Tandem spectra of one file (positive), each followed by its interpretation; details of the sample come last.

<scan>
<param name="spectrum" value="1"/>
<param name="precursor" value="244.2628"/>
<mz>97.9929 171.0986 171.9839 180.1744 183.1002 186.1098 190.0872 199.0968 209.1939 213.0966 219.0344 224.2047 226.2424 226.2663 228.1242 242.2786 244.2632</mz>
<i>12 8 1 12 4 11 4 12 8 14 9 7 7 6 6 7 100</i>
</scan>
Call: Tentative composition C15H34NO+. A better scan would help confirm this. RT 308 s.

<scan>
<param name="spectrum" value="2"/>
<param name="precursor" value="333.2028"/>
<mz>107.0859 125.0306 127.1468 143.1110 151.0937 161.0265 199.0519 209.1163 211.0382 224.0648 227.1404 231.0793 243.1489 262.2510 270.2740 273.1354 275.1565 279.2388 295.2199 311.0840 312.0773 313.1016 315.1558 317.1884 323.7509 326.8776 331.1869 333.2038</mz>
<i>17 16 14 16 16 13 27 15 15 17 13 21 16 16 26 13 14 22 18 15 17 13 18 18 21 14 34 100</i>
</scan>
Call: Tentative composition C18H30NaO4+. This ion alone may not settle the call. Much of the strong signal is not assigned to this ion. RT 308 s.

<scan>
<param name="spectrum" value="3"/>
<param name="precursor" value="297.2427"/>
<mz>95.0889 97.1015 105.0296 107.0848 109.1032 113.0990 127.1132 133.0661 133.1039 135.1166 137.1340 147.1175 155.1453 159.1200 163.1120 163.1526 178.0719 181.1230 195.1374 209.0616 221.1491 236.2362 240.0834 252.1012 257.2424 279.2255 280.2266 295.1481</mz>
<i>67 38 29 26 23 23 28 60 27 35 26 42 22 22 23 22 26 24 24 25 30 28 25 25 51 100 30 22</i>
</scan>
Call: Ion formula C18H33O3+; adduct and structure open. Much of the strong signal is not assigned to this ion. RT 308 s.

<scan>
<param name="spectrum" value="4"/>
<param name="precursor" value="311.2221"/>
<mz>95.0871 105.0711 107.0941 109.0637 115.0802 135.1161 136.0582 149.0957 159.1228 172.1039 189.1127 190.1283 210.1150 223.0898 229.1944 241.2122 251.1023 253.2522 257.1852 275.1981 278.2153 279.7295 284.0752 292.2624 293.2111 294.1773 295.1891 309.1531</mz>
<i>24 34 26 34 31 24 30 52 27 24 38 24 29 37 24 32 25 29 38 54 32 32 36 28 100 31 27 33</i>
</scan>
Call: Likely formula C18H30O4 ([M+H]+, ion C18H31O4+). Much of the strong signal is not assigned to this ion. RT 308 s.

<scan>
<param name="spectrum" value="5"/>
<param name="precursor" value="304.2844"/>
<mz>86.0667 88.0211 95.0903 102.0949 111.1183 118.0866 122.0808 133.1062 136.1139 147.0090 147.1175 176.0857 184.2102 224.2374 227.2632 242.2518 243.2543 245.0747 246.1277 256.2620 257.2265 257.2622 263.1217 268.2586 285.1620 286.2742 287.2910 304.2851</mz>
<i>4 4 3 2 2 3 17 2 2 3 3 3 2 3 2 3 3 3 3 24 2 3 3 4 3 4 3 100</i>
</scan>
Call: Tentative composition C17H38NO3+. RT 309 s.
Peaks:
- 304.2851 = C17H38NO3+ precursor
- 286.2742 = C17H36NO2+ loss of H2O
- 256.2620 = C16H34NO+ loss of CH4O2
- 224.2374 = C15H30N+ loss of C2H8O3
- 147.1175 = C11H15+
- 122.0808 = C4H12NO3+
- 118.0866 = C5H12NO2+

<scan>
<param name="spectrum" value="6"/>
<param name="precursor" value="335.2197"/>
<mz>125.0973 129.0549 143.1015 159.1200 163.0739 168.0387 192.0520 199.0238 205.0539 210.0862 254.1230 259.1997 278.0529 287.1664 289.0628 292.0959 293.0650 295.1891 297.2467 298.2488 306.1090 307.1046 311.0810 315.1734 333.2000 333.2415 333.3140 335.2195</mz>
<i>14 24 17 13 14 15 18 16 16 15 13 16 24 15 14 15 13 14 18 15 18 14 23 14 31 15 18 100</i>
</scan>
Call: Tentative composition C18H32NaO4+. A better scan would help confirm this. Much of the strong signal is not assigned to this ion. RT 309 s.

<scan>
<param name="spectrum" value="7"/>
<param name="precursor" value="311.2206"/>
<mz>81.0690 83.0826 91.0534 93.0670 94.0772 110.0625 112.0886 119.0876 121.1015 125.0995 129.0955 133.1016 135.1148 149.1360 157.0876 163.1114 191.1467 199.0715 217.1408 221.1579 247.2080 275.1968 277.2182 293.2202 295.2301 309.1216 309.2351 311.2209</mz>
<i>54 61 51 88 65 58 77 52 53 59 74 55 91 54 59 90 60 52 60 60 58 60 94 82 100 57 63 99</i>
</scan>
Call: Tentative composition C18H31O4+. A better scan would help confirm this. Much of the strong signal is not assigned to this ion. RT 310 s.

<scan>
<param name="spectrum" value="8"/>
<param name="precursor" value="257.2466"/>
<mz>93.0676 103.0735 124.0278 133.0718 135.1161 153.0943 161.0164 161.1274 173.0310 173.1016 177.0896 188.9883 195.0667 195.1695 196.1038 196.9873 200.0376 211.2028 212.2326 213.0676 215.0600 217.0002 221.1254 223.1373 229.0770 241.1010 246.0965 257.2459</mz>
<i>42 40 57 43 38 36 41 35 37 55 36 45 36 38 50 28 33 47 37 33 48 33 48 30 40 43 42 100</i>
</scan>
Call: Tentative composition C16H33O2+. A better scan would help confirm this. Much of the strong signal is not assigned to this ion. RT 310 s.

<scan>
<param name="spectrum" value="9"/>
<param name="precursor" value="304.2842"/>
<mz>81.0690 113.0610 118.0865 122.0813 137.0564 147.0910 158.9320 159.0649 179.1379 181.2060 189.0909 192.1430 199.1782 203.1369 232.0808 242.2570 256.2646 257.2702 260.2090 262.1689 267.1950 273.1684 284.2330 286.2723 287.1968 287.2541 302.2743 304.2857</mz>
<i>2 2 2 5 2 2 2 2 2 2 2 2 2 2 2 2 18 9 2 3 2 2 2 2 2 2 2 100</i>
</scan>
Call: Tentative composition C17H38NO3+. RT 310 s.
Peaks:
- 304.2857 = C17H38NO3+ precursor
- 286.2723 = C17H36NO2+ loss of H2O
- 256.2646 = C16H34NO+ loss of CH4O2
- 122.0813 = C4H12NO3+
- 118.0865 = C5H12NO2+
- 81.0690 = C6H9+

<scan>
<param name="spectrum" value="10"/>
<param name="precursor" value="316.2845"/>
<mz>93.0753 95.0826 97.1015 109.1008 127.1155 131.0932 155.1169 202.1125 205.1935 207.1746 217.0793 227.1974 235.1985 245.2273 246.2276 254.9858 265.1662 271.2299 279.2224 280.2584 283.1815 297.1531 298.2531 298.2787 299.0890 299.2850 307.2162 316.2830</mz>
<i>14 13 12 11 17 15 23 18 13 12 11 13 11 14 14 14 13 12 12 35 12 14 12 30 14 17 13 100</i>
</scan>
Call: Tentative composition C18H38NO3+. Much of the strong signal is not assigned to this ion. RT 311 s.

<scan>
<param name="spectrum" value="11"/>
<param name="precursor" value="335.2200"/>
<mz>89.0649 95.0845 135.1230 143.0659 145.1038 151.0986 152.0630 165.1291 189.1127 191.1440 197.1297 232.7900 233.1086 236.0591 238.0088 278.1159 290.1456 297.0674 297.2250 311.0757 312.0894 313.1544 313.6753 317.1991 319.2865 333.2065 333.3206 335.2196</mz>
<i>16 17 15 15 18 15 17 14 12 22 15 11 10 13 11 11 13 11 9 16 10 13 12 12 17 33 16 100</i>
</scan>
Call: Tentative composition C18H32NaO4+. A better scan would help confirm this. Much of the strong signal is not assigned to this ion. RT 311 s.

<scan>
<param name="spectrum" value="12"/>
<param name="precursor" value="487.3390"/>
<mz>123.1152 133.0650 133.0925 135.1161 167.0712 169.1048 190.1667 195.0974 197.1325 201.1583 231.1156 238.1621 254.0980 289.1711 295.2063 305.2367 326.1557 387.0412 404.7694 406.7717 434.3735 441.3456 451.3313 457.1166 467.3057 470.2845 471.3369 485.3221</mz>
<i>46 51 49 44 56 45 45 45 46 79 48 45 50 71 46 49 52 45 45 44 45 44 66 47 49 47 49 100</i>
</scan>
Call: Tentative composition C30H47O5+. A better scan would help confirm this. Much of the strong signal is not assigned to this ion. RT 311 s.

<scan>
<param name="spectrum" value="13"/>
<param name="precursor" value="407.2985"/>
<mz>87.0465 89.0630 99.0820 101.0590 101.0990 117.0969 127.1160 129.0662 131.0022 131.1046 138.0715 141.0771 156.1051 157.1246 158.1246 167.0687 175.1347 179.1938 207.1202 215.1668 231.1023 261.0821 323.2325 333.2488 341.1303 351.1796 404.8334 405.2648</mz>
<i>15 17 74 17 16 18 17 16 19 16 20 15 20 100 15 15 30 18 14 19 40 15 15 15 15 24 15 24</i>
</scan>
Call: Tentative composition C21H43O7+. A better scan would help confirm this. Much of the strong signal is not assigned to this ion. RT 312 s.

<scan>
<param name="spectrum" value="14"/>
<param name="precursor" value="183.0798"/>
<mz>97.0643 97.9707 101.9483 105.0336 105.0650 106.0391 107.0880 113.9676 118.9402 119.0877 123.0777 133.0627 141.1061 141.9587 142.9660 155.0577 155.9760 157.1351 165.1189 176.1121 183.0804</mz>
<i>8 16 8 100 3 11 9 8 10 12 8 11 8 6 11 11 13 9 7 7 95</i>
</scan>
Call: Tentatively Benzophenone, O=C(c1ccccc1)c1ccccc1 or a related isomer (C13H10O, [M+H]+). Likely class: Benzene and substituted derivatives. A better scan would help confirm this. RT 312 s.
Peaks:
- 183.0804 = C13H11O+ precursor
- 105.0336 = C7H5O+ loss of C6H6
Chance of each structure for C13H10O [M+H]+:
- Benzophenone, O=C(c1ccccc1)c1ccccc1 0.36
- 1-phenylhepta-3,5-diyn-1-one, CC#CC#CCC(=O)c1ccccc1 0.03
- something else 0.61

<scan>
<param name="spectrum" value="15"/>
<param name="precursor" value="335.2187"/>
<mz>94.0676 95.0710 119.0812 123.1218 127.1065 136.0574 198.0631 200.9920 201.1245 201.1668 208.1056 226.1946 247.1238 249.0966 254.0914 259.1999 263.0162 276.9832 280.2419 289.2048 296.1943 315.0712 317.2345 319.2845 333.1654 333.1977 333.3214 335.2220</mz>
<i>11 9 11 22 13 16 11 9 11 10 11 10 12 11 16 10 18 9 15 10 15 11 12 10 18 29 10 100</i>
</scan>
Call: Small ions: 119.0812 C4H11N2O2+. RT 313 s.

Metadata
Organism: Homo sapiens
MS platform: maXis
Preparation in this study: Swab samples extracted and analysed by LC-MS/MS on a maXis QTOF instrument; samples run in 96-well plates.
Material: skin of right hand
Dataset: Amazon skin and environmental samples
